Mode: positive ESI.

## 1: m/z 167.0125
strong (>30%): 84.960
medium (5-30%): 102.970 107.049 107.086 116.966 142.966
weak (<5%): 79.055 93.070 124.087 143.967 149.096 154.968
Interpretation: Reads as inorganic or metal-containing ion. A better scan would help confirm this. Retention 2.2 min.

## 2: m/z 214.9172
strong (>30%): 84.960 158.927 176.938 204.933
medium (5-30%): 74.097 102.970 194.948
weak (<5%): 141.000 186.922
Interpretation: Reads as inorganic or metal-containing ion. Retention 2.2 min.

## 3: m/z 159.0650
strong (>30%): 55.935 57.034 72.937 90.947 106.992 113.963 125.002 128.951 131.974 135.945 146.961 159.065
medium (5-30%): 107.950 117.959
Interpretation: Tentative composition C7H11O4+. A better scan would help confirm this. Some main peaks are unassigned, so the spectrum may be mixed. Retention 2.3 min.

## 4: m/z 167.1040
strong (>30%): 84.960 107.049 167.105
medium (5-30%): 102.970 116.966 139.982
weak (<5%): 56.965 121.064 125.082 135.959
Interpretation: Reads as inorganic or metal-containing ion. Retention 2.4 min.

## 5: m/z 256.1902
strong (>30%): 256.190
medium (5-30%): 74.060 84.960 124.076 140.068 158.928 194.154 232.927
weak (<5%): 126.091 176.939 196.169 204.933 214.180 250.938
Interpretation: Mass differences fit C2H2O to 214.180, C2H4O2 to 196.169. By mass alone: 126.091 C7H12NO+, 124.076 C7H10NO+, 74.060 C3H8NO+. Retention 2.4 min.

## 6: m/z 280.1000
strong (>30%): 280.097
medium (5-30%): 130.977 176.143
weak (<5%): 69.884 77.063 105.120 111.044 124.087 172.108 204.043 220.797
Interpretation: By mass alone: 172.108 C7H14N3O2+, 124.087 C6H10N3+, 111.044 C6H7O2+. Retention 2.4 min.

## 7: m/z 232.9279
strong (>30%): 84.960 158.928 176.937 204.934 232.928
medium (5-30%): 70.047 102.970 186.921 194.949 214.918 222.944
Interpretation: Reads as inorganic or metal-containing ion. Retention 2.4 min.

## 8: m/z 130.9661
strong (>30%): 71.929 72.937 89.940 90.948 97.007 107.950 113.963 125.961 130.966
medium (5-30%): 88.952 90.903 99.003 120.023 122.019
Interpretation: Likely iron adduct ion: FeC2H5NO2+. Retention 2.4 min.

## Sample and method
Organism or sample type: Mus musculus
Instrument: Q Exactive
Preparation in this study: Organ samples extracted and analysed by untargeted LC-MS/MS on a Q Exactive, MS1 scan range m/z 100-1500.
Sex: female
Study: ABX 3D Mouse Plates 22-28
Tags: 3DMouse
